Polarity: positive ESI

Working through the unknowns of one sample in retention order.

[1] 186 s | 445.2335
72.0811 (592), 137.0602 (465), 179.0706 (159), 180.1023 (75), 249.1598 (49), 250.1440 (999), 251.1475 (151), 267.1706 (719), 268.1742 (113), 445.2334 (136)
Tentatively JBIR-94, COc1cc(CCC(=O)NCCCCNC(=O)CCc2ccc(O)c(OC)c2)ccc1O (C24H32N2O6, [M+H]+). Class: Phenols. (p = 0.70).
Fragment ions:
  m/z 445.2334 C24H33N2O6+ (precursor)
  m/z 267.1706 C14H23N2O3+
  m/z 250.1440 C14H20NO3+
  m/z 249.1598 C14H21N2O2+
  m/z 180.1023 C10H14NO2+
  m/z 179.0706 C10H11O3+
  m/z 137.0602 C8H9O2+
  m/z 72.0811 C4H10N+
Possible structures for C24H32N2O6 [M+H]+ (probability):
  70% JBIR-94, COc1cc(CCC(=O)NCCCCNC(=O)CCc2ccc(O)c(OC)c2)ccc1O
  30% none of these

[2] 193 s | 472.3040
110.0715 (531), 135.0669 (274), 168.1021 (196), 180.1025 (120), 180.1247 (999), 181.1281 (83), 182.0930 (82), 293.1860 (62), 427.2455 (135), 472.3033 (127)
Losses from the precursor: C2H7N to 427.2455. Fragments with one fitting formula: 135.0669 C6H7N4+, 110.0715 C5H8N3+. Formula: undetermined. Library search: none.

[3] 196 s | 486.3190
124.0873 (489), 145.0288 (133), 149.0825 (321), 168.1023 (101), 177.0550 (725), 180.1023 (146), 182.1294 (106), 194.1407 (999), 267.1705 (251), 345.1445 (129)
Fragments with one fitting formula: 168.1023 C9H14NO2+, 149.0825 C7H9N4+, 124.0873 C6H10N3+. Formula: undetermined. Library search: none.

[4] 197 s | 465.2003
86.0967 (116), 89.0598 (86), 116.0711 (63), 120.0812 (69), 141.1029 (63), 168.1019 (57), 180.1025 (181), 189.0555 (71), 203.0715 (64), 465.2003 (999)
Ion C24H30N2NaO6+, likely [M+Na]+ of C24H30N2O6; structure open. Class: Cinnamic acids and derivatives. Another ion of the same compound would help confirm this. (p = 0.86).
Fragment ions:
  m/z 465.2003 C24H30N2NaO6+ (precursor)
  m/z 203.0715 C12H11O3+
  m/z 189.0555 C11H9O3+
  m/z 180.1025 C10H14NO2+
  m/z 168.1019 C9H14NO2+
  m/z 141.1029 C7H13N2O+
  m/z 120.0812 C8H10N+
  m/z 116.0711 C5H10NO2+
  m/z 86.0967 C5H12N+

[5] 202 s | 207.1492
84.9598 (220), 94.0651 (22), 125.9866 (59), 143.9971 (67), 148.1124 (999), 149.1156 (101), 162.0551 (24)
Best ion formula, uncertain: C12H19N2O+. The call may need more than this one scan. (p = 0.83).
Fragment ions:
  m/z 148.1124 C10H14N+ loss of C2H5NO

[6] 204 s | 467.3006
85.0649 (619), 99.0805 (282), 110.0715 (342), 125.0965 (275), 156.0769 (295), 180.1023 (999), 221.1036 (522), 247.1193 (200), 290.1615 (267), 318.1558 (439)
Fragments with one fitting formula: 156.0769 C6H10N3O2+, 125.0965 C8H13O+, 110.0715 C5H8N3+, 99.0805 C6H11O+, 85.0649 C5H9O+. Formula: undetermined. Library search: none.

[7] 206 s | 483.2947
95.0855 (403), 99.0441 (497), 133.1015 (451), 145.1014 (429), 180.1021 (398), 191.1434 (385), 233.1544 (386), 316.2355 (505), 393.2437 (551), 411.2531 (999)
Fragments with one fitting formula: 145.1014 C11H13+, 133.1015 C10H13+, 99.0441 C5H7O2+, 95.0855 C7H11+. Formula: undetermined. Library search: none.

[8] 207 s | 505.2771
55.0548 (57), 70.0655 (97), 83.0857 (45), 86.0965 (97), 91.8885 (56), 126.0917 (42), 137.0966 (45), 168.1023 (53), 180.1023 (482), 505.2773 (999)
Fragments with one fitting formula: 137.0966 C9H13O+, 126.0917 C7H12NO+, 86.0965 C5H12N+, 83.0857 C6H11+, 70.0655 C4H8N+, 55.0548 C4H7+. Ranked ion formulas (unconfirmed): C24H45N2O5S2+ 0.11. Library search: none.
